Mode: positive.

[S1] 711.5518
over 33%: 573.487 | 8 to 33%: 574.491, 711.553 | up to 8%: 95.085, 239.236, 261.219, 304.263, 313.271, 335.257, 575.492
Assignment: Best ion formula, uncertain: C43H76NaO6+. RT = 11.0 min

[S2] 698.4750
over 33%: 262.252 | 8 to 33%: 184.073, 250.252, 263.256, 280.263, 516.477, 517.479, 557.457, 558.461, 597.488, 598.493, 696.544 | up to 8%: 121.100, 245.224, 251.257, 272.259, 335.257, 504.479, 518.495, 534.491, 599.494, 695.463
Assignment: Best ion formula, uncertain: C38H69NO8P+. Confidence 0.53. RT = 9.9 min

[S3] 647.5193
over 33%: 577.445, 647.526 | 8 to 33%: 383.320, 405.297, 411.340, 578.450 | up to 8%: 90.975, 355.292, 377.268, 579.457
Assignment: Best ion formula, uncertain: C38H72NaO6+. This scan alone may not settle the call. RT = 11.7 min

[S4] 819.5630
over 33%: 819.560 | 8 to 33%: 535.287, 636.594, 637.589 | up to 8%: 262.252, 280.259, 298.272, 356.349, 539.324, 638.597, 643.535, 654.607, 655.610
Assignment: Best ion formula, uncertain: C44H81N2NaO8P+. This ion alone may not settle the call. Confidence 0.72. RT = 11.4 min

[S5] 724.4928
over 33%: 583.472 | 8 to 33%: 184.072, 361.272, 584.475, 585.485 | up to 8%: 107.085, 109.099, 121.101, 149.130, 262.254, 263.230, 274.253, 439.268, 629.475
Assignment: Fragments: 585.485 C38H65O4+, 361.272 C23H37O3+, 274.253 C19H32N+, 184.072 C5H15NO4P+, 121.101 C9H13+, 107.085 C8H11+. Ion formula C40H71NO8P+; adduct and structure open. RT = 9.9 min

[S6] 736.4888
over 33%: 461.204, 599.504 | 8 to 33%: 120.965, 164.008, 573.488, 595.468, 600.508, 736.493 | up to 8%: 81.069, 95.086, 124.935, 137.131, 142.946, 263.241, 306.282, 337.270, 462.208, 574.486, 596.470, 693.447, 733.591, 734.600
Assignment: Ion formula C39H72NNaO8P+; adduct and structure open. This ion alone may not settle the call. RT = 13.0 min

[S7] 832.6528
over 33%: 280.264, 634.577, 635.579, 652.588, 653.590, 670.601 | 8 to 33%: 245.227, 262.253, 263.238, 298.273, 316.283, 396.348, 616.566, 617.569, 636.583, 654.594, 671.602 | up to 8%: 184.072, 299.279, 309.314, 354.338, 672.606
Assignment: Fragment formulas: 634.577 C40H76NO4+, 298.273 C18H36NO2+, 262.253 C18H32N+. Best ion formula, uncertain: C46H90NO11+. Confidence 0.80. RT = 10.4 min

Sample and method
Source given for the study: food metagenome
MS platform: maXis
Method: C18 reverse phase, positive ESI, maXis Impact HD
Material: food
Extract: ethanol-water
Project: GFOP - Food - Plate1-26;28
Repository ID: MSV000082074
